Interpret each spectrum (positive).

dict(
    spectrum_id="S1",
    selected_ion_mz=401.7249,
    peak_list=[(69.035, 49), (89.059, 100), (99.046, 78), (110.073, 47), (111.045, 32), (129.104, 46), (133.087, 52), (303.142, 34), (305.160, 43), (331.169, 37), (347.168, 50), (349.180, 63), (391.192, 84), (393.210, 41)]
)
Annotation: Fragments with one fitting formula: 133.087 C6H13O3+, 129.104 C6H13N2O+, 111.045 C6H7O2+, 89.059 C4H9O2+. Often a marker: 133.087 (polyethylene glycol unit), 89.059 (polyethylene glycol unit); isomers are possible. Retention time: 3.6 min.

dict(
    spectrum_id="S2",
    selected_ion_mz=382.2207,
    peak_list=[(89.061, 100, "C4H9O2+"), (133.087, 88, "C6H13O3+"), (134.090, 11), (144.077, 33), (177.112, 54, "C8H17O4+"), (178.115, 11), (189.044, 12), (218.100, 13), (221.137, 9), (233.071, 19), (251.081, 9), (277.098, 12), (359.185, 19), (375.202, 15)]
)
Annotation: Best ion formula, uncertain: C20H32NO6+. A better scan would help confirm this. Estimated probability 0.61. Retention time: 3.6 min.

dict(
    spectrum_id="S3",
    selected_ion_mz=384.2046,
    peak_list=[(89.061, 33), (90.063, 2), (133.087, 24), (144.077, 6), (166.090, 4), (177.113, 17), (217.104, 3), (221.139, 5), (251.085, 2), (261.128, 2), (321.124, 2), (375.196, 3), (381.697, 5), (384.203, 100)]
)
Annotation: Fragments with one fitting formula: 144.077 C5H10N3O2+, 133.087 C6H13O3+, 89.061 C4H9O2+. Often a marker: 133.087 (polyethylene glycol unit), 89.061 (polyethylene glycol unit); isomers are possible. Retention time: 3.6 min.

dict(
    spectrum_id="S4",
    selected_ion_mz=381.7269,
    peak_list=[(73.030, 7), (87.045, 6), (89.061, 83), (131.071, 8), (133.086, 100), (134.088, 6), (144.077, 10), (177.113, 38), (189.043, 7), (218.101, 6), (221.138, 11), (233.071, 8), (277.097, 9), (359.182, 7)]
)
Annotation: Fragments with one fitting formula: 144.077 C5H10N3O2+, 133.086 C6H13O3+, 131.071 C6H11O3+, 89.061 C4H9O2+, 87.045 C4H7O2+. Often a marker: 133.086 (polyethylene glycol unit), 89.061 (polyethylene glycol unit); isomers are possible. Retention time: 3.6 min.

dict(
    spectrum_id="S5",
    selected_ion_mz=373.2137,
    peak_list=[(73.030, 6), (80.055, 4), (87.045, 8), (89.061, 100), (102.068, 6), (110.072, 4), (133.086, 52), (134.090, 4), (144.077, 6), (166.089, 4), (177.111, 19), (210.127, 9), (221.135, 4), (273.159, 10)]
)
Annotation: Reads as magnesium adduct ion (MgC17H35NO4S+). Estimated probability 0.54. Retention time: 3.7 min.

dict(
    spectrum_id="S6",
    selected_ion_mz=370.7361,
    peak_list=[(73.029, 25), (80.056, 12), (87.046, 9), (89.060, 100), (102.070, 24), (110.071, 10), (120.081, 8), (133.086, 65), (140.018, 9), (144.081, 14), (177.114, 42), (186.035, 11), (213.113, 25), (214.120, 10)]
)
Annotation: Fragments with one fitting formula: 144.081 C10H10N+, 120.081 C8H10N+, 110.071 C5H8N3+, 89.060 C4H9O2+, 73.029 C3H5O2+. Often a marker: 89.060 (polyethylene glycol unit); isomers are possible. Retention time: 3.7 min.

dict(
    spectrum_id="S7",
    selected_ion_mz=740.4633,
    peak_list=[(87.045, 9, "C4H7O2+"), (89.061, 56, "C4H9O2+"), (131.071, 12, "C6H11O3+"), (133.087, 100, "C6H13O3+"), (134.091, 7), (175.096, 6, "C8H15O4+"), (177.113, 43, "C8H17O4+"), (178.115, 5), (221.138, 10, "C10H21O5+"), (265.165, 9, "C12H25O6+"), (309.195, 10), (723.435, 24), (724.429, 10), (740.462, 27, "C32H70NO17+ precursor")]
)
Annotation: Tentatively HO-PEG16-OH, OCCOCCOCCOCCOCCOCCOCCOCCOCCOCCOCCOCCOCCOCCOCCOCCO (C32H66O17, [M+NH4]+). Likely class: Organooxygen compounds. Estimated probability 0.67. Retention time: 3.7 min.
Structure candidates for C32H66O17 [M+NH4]+, most likely first: 0.67 HO-PEG16-OH, OCCOCCOCCOCCOCCOCCOCCOCCOCCOCCOCCOCCOCCOCCOCCOCCO; 0.33 not listed

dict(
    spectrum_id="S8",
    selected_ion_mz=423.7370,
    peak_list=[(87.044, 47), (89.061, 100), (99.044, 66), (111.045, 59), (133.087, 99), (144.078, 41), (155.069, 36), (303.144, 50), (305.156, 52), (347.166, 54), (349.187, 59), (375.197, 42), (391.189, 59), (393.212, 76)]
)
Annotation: Fragments with one fitting formula: 133.087 C6H13O3+, 111.045 C6H7O2+, 89.061 C4H9O2+. Often a marker: 133.087 (polyethylene glycol unit), 89.061 (polyethylene glycol unit); isomers are possible. Retention time: 3.7 min.

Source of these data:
Organism or sample type: Homo sapiens
Acquired on: maXis
Preparation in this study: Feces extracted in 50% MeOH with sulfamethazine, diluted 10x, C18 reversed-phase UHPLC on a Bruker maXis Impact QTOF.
Treatment: with buffer
Clinical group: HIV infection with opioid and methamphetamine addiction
Material: feces
Method: C18 RP-UHPLC, Bruker maXis Impact
Extract: 50% methanol
Data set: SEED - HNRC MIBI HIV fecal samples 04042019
Keywords: CMI, SEED, HIV, fecal, Human
